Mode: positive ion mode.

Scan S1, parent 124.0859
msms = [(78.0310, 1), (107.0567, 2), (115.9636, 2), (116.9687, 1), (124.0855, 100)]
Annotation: Tentative composition C6H10N3+. Retention 11.9 min.

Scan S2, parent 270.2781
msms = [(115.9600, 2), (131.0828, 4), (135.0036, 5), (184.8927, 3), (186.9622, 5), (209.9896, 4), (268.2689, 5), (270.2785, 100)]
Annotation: Composition C17H36NO+; not identified further. This scan alone may not settle the call. Retention 11.4 min.

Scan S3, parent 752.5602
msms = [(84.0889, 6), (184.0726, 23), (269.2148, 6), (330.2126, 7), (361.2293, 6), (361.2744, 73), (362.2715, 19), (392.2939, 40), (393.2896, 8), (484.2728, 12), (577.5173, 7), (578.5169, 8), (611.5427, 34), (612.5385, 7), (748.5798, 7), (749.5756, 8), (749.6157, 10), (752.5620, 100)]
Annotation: Neutral losses: C2H8NO4P to 611.5427. No formula scored well. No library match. Retention 11.9 min.

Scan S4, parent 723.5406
msms = [(86.0927, 8), (146.9822, 6), (184.0748, 22, "C12H10NO+"), (335.2975, 4), (463.2499, 4), (527.1858, 5), (540.4722, 92), (541.4739, 18), (558.4010, 5), (583.5256, 8), (648.9669, 4), (664.4642, 59, "C36H68NNaO6P+ loss of C3H9N"), (665.4709, 14), (685.4592, 5), (720.5421, 9), (720.5841, 6), (720.9419, 5), (723.5391, 100, "precursor")]
Annotation: Likely formula C39H77N2O6P ([M+Na]+, ion C39H77N2NaO6P+). Confidence 0.74. Retention 12.0 min.

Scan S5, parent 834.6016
msms = [(124.9986, 4, "C2H6O4P+"), (184.0724, 100, "C5H15NO4P+"), (185.0734, 8), (207.9919, 5), (651.5316, 17), (652.5257, 8), (653.5490, 6), (832.5859, 14), (834.5984, 40, "precursor")]
Annotation: Probably PC 40:6, C48H84NO8P, as [M+H]+. Confidence 0.90. Retention 11.8 min.

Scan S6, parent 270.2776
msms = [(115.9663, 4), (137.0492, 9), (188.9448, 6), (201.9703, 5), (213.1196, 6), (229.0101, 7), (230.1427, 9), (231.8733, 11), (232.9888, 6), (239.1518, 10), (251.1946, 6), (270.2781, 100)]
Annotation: Tentative composition C17H36NO+. This scan alone may not settle the call. Retention 11.6 min.

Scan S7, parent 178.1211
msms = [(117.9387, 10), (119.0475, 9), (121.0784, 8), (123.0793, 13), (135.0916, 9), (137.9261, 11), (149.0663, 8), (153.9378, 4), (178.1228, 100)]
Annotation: Tentative composition C11H16NO+. This scan alone may not settle the call. Retention 11.9 min.

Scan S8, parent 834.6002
msms = [(124.9990, 4, "C2H6O4P+"), (184.0730, 100), (185.0762, 5), (651.5349, 6, "C43H71O4+"), (652.5358, 8), (832.5822, 5), (834.6038, 33, "precursor")]
Annotation: Likely formula C48H84NO8P ([M+H]+, ion C48H85NO8P+). Confidence 0.96. Retention 11.7 min.

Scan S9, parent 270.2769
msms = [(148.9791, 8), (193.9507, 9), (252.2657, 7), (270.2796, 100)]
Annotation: Tentative composition C17H36NO+. Retention 11.6 min.

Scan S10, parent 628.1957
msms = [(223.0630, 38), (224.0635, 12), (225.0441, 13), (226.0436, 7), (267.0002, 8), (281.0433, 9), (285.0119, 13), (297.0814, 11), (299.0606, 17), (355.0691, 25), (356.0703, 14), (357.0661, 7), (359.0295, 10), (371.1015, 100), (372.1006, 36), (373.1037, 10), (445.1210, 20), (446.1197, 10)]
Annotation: Reads as siloxane background ion. Confidence 0.95. Retention 11.8 min.

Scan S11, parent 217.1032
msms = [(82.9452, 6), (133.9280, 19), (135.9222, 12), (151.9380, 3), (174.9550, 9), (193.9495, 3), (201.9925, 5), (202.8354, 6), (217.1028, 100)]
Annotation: Reads as inorganic or metal-containing ion. This scan alone may not settle the call. Confidence 0.77. Retention 11.9 min.

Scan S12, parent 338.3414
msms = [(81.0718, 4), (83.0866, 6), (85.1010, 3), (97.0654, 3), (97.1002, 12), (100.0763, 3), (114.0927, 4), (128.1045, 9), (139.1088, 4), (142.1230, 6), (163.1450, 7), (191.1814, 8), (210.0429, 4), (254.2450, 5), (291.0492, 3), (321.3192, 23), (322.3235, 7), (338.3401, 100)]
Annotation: Composition C22H44NO+; not identified further. Retention 11.9 min.

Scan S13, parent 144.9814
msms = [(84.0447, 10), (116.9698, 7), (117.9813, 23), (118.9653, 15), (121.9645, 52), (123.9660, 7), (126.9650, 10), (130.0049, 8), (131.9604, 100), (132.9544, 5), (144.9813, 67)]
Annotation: Tentative composition C2H7ClO3P+. This scan alone may not settle the call. Some main peaks are unassigned, so the spectrum may be mixed. Retention 11.8 min.

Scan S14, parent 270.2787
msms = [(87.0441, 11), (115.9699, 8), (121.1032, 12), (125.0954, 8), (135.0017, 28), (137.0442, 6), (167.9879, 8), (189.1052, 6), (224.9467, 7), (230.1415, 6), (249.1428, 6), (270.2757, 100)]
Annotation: Tentative composition C17H36NO+. This scan alone may not settle the call. Retention 11.4 min.

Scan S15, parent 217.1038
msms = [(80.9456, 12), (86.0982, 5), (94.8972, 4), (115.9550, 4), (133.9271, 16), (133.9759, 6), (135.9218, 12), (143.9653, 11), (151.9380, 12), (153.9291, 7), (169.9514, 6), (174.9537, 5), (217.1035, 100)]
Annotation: Reads as inorganic or metal-containing ion. This scan alone may not settle the call. Confidence 0.78. Retention 11.9 min.

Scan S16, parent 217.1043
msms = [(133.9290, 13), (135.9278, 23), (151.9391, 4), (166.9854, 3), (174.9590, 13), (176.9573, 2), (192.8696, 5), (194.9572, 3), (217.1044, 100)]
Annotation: Reads as inorganic or metal-containing ion. This scan alone may not settle the call. Confidence 0.78. Retention 11.8 min.

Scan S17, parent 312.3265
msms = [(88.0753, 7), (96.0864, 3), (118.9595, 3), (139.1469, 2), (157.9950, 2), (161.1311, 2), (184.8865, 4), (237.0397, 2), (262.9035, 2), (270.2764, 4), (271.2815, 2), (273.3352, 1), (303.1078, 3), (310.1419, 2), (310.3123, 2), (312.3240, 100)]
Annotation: Tentative composition C20H42NO+. This scan alone may not settle the call. Retention 11.5 min.

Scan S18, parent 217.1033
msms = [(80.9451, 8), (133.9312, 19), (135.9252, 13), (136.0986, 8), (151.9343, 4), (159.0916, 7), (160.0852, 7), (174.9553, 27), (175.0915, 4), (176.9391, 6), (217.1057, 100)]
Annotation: Reads as inorganic or metal-containing ion. This scan alone may not settle the call. Confidence 0.77. Retention 11.8 min.

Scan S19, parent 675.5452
msms = [(184.0722, 100, "C5H15NO4P+"), (185.0762, 8), (675.5437, 45, "precursor")]
Annotation: Probably SM 32:1;O2, C37H75N2O6P, as [M+H]+. This scan alone may not settle the call. Confidence 0.78. Retention 11.8 min.

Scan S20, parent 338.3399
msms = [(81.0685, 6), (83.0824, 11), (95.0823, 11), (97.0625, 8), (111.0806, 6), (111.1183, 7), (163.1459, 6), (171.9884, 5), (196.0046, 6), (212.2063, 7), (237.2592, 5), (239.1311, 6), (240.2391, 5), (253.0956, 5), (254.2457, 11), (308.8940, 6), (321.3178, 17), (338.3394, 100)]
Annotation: Tentative composition C22H44NO+. Retention 11.9 min.

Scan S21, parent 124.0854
msms = [(80.0489, 4, "C5H6N+ loss of CH4N2"), (92.9458, 1), (107.0589, 2, "C6H7N2+ loss of NH3"), (116.9698, 2), (124.0857, 100, "precursor")]
Annotation: Likely formula C6H9N3 ([M+H]+, ion C6H10N3+). This scan alone may not settle the call. Confidence 0.76. Retention 11.9 min.
Ranked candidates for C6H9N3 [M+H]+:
2,5-dimethylpyrimidin-4-amine, Cc1ncc(C)c(N)n1 (31%)
2-amino-4,6-dimethylpyrimidine, Cc1cc(C)nc(N)n1 (15%)
something else (54%)

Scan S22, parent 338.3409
msms = [(83.0859, 3, "C6H11+"), (97.1002, 3, "C7H13+"), (100.0759, 2, "C5H10NO+"), (109.0992, 1, "C8H13+"), (111.0770, 1), (114.0900, 3, "C6H12NO+"), (121.0967, 1), (128.1065, 3, "C7H14NO+"), (135.1169, 5, "C10H15+"), (163.1479, 2, "C12H19+"), (170.1514, 1, "C10H20NO+"), (184.1685, 2, "C11H22NO+"), (219.2083, 2), (275.2740, 2), (303.2994, 4), (321.3156, 14, "C22H41O+ loss of NH3"), (322.3150, 6), (338.3403, 100, "precursor")]
Annotation: A weak lead: FA 22:1 amide, C22H43NO, [M+H]+. Confidence 0.55. Retention 11.9 min.

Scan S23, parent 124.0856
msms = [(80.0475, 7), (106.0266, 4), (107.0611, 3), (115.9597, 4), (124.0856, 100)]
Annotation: Composition C6H10N3+; not identified further. This scan alone may not settle the call. Retention 11.9 min.

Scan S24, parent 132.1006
msms = [(78.9989, 6), (86.0959, 90, "C5H12N+ loss of CH2O2"), (87.1000, 8), (88.0037, 20), (89.0004, 7), (90.0521, 6), (91.0104, 12), (111.0198, 16), (112.0189, 8), (115.9590, 15), (116.9678, 6), (121.9626, 17), (132.1004, 100, "precursor")]
Annotation: Likely formula C6H13NO2 ([M+H]+, ion C6H14NO2+). Likely class: Carboxylic acids and derivatives. This scan alone may not settle the call. Confidence 0.93. Retention 11.8 min.
Ranked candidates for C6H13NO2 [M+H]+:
Leucine, CC(C)CC(N)C(=O)O (16%)
Isoleucine, CCC(C)C(N)C(=O)O (4%)
something else (80%)

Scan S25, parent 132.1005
msms = [(86.0969, 63, "C5H12N+ loss of CH2O2"), (88.0036, 8), (90.9760, 5), (96.9951, 9), (111.0184, 23), (132.1001, 100, "precursor")]
Annotation: Likely formula C6H13NO2 ([M+H]+, ion C6H14NO2+). Confidence 0.77. Retention 11.8 min.
Ranked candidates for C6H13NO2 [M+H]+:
Isoleucine, CCC(C)C(N)C(=O)O (27%)
something else (73%)

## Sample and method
Species: Mus musculus
Mass spectrometer: maXis
Study: CalTech murine model autism study
Accession: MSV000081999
